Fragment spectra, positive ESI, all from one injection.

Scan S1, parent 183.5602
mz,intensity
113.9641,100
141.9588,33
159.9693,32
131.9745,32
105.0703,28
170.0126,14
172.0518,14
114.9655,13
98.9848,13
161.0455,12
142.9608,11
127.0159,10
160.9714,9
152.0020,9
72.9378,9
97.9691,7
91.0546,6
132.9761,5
Reads as inorganic or metal-containing ion. Estimated probability 0.80. Retention 16.0 min.

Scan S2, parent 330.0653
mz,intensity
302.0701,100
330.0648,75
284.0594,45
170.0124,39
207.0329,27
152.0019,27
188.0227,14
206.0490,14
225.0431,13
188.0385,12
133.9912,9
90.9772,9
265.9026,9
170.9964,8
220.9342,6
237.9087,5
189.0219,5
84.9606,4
Best ion formula, uncertain: C16H13ClN3O3+. Estimated probability 0.61. Retention 16.0 min.
Fragment ions: 330.0648 C16H13ClN3O3+ (precursor); 302.0701 C15H13ClN3O2+ (loss of CO); 284.0594 C15H11ClN3O+ (loss of CH2O2); 225.0431 C10H10ClN2O2+ (loss of C6H3NO); 207.0329 C10H8ClN2O+ (loss of C6H5NO2); 206.0490 C10H9ClN3+ (loss of C6H4O3); 189.0219 C10H6ClN2+ (loss of C6H7NO3); 188.0385 C12H9Cl+•; 188.0227 C6H7ClN3O2+ (loss of C10H6O); 170.9964 C6H4ClN2O2+ (loss of C10H9NO); 170.0124 C6H5ClN3O+ (loss of C10H8O2); 152.0019 C6H3ClN3+ (loss of C10H10O3)

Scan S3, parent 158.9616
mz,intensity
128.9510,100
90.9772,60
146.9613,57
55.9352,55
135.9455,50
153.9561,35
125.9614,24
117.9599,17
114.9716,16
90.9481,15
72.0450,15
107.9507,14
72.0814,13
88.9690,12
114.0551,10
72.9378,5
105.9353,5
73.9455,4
Reads as inorganic or metal-containing ion. Estimated probability 0.80. Retention 16.0 min.

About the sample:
Organism or sample type: Piper methysticum
MS platform: Q Exactive
Study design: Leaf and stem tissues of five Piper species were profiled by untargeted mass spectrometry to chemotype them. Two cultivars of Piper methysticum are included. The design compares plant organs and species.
Strain: Issa
Material: stem
Study: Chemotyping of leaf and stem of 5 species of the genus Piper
